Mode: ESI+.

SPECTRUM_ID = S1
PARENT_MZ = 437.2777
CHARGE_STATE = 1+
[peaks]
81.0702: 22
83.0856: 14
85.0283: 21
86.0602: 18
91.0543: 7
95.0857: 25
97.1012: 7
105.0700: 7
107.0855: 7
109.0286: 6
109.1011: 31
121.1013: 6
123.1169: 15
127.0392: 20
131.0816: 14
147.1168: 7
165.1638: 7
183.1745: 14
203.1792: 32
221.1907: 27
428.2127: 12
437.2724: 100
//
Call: Low-mass fragments fit 165.1638 C12H21+, 147.1168 C11H15+, 131.0816 C5H11N2O2+, 127.0392 C6H7O3+, 123.1169 C9H15+, 121.1013 C9H13+, 109.1011 C8H13+, 109.0286 C6H5O2+, 107.0855 C8H11+, 105.0700 C8H9+, 97.1012 C7H13+, 95.0857 C7H11+, 91.0543 C7H7+, 86.0602 C4H8NO+, 85.0283 C4H5O2+, 83.0856 C6H11+, 81.0702 C6H9+. Often a marker: 91.0543 (benzyl or tropylium); isomers are possible. RT = 206 s

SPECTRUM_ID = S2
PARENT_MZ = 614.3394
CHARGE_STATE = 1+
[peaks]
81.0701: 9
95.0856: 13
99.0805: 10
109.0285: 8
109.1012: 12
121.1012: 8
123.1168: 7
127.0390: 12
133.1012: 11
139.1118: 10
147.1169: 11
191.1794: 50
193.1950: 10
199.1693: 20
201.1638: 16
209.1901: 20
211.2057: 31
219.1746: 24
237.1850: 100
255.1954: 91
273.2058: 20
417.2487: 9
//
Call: Ion formula probably C27H52NO14+. RT = 206 s.
Peak assignments: 81.0701 = C6H9+ | 95.0856 = C7H11+ | 99.0805 = C6H11O+ | 109.0285 = C6H5O2+ | 109.1012 = C8H13+ | 121.1012 = C9H13+ | 123.1168 = C9H15+ | 127.0390 = C6H7O3+ | 133.1012 = C10H13+ | 139.1118 = C9H15O+ | 147.1169 = C11H15+ | 191.1794 = C14H23+ | 193.1950 = C14H25+ | 199.1693 = C12H23O2+ | 201.1638 = C15H21+ | 209.1901 = C14H25O+ | 211.2057 = C14H27O+ | 219.1746 = C15H23O+ | 237.1850 = C15H25O2+ | 255.1954 = C15H27O3+ | 273.2058 = C15H29O4+ | 417.2487 = C21H37O8+

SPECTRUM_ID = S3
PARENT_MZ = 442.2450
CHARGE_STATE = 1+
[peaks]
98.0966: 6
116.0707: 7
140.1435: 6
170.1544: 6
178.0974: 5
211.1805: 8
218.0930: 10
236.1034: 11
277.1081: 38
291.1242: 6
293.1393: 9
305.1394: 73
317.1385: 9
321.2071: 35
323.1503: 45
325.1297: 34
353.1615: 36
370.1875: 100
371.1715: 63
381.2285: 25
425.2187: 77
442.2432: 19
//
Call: C23H32N5O4+; most likely C23H31N5O4 as [M+H]+. No structure assigned. RT = 207 s.
Peak assignments: 98.0966 = C6H12N+ | 116.0707 = C5H10NO2+ | 140.1435 = C9H18N+ | 170.1544 = C10H20NO+ | 178.0974 = C9H12N3O+ | 211.1805 = C12H23N2O+ | 218.0930 = C11H12N3O2+ | 236.1034 = C11H14N3O3+ | 293.1393 = C17H17N4O+ | 323.1503 = C18H19N4O2+ | 325.1297 = C17H17N4O3+ | 353.1615 = C19H21N4O3+ (C4H11NO lost) | 370.1875 = C19H24N5O3+ (C4H8O lost) | 371.1715 = C19H23N4O4+ (C4H9N lost) | 381.2285 = C22H29N4O2+ (CH3NO2 lost) | 425.2187 = C23H29N4O4+ (NH3 lost) | 442.2432 = precursor

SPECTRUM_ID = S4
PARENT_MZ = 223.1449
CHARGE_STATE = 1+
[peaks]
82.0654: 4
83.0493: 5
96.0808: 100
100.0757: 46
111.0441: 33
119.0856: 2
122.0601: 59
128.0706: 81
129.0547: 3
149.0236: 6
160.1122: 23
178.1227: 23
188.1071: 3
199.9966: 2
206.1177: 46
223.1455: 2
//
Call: Precursor loses NH3 to 206.1177, CH3NO to 178.1227. Formula candidates: C12H19N2O2+ 0.90. Assuming C12H19N2O2+: peaks explained: 206.1177 C12H16NO2+, 178.1227 C11H16NO+, 160.1122 C11H14N+, 128.0706 C6H10NO2+, 122.0601 C7H8NO+, 111.0441 C6H7O2+, 100.0757 C5H10NO+, 96.0808 C6H10N+, 83.0493 C5H7O+, 82.0654 C5H8N+. RT = 207 s

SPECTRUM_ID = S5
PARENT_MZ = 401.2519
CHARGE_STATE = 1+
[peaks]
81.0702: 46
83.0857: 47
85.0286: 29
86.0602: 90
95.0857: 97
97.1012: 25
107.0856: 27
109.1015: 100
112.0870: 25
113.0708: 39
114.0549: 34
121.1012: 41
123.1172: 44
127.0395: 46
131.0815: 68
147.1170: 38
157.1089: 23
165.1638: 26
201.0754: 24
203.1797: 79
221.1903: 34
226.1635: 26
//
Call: Low-mass fragments fit 165.1638 C12H21+, 147.1170 C11H15+, 131.0815 C5H11N2O2+, 127.0395 C6H7O3+, 123.1172 C9H15+, 121.1012 C9H13+, 114.0549 C5H8NO2+, 113.0708 C5H9N2O+, 109.1015 C8H13+, 107.0856 C8H11+, 97.1012 C7H13+, 95.0857 C7H11+, 86.0602 C4H8NO+, 85.0286 C4H5O2+, 83.0857 C6H11+, 81.0702 C6H9+. RT = 209 s

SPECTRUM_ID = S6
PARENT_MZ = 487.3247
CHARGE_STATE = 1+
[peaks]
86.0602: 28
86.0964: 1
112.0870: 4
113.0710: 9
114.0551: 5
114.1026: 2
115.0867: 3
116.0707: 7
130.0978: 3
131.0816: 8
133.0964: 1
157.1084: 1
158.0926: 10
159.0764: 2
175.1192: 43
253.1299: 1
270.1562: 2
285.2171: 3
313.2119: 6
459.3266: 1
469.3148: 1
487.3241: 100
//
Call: Ion formula probably C22H43N6O6+. RT = 209 s.
Peak assignments: 86.0602 = C4H8NO+ | 112.0870 = C5H10N3+ | 113.0710 = C5H9N2O+ | 114.0551 = C5H8NO2+ | 114.1026 = C5H12N3+ | 115.0867 = C5H11N2O+ | 116.0707 = C5H10NO2+ | 130.0978 = C5H12N3O+ | 131.0816 = C5H11N2O2+ | 158.0926 = C6H12N3O2+ | 159.0764 = C6H11N2O3+ | 175.1192 = C6H15N4O2+ | 285.2171 = C15H29N2O3+ | 313.2119 = C16H29N2O4+ | 487.3241 = precursor

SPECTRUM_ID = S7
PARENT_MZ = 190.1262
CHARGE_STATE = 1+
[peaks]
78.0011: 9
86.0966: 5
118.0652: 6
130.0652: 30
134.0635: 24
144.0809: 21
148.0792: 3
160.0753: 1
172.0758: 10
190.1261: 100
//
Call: The ion is C9H20NOS+. RT = 209 s

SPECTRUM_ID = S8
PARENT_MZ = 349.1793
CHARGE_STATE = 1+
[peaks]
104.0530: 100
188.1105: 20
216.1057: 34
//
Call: Ion formula probably C15H29N2O5S+. RT = 210 s.
Peak assignments: 104.0530 = C4H10NS+ | 188.1105 = C9H18NOS+ | 216.1057 = C10H18NO2S+

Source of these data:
Organism or sample type: Amycolatopsis
Mass spectrometer: Q-Exactive
Study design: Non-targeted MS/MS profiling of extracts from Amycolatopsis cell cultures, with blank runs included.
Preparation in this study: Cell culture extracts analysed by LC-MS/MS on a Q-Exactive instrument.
Method: Q-Exactive LC-MS/MS
Material: cell culture extract
Data set: Amycolatopsis Extracts
MassIVE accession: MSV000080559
